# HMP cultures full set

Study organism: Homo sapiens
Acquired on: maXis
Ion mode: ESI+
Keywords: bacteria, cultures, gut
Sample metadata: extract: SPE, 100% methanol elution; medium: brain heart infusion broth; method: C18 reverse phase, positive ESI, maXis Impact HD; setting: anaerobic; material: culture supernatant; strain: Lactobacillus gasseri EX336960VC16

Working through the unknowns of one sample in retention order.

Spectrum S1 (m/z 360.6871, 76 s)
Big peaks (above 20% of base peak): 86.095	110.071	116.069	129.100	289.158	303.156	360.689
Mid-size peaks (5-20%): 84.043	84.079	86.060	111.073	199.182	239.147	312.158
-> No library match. No formula scored well. Small ions: 116.069 C5H10NO2+, 86.095 C5H12N+, 86.060 C4H8NO+, 84.079 C5H10N+.

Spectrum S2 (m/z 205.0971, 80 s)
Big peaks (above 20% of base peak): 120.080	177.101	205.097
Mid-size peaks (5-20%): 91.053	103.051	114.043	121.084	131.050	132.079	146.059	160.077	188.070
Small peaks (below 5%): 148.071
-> [M+H]+ of C11H12N2O2; a weak lead is O=C1CNC(=O)C(Cc2ccccc2)N1 or something close to it. Class: Carboxylic acids and derivatives. Confidence 0.55.
Annotated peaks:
91.053 C7H7+
132.079 C9H10N+
146.059 C9H8NO+
177.101 C10H13N2O+
188.070 C11H10NO2+
205.097 C11H13N2O2+ (precursor)
Structure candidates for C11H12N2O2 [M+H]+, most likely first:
O=C1CNC(=O)C(Cc2ccccc2)N1: 0.55
something else: 0.45

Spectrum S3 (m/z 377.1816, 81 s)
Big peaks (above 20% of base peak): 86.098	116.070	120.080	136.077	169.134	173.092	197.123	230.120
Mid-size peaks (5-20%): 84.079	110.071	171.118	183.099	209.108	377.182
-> Tentative composition C18H25N4O5+. The call may need more than this one scan. Confidence 0.57.
Annotated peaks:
84.079 C5H10N+
110.071 C5H8N3+
116.070 C5H10NO2+
173.092 C7H13N2O3+
197.123 C5H17N4O4+
377.182 C18H25N4O5+ (precursor)
Structure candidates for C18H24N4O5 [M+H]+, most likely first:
Asn-Pro-Phe, NC(=O)CC(N)C(=O)N1CCCC1C(=O)NC(Cc1ccccc1)C(=O)O: 0.35
something else: 0.65
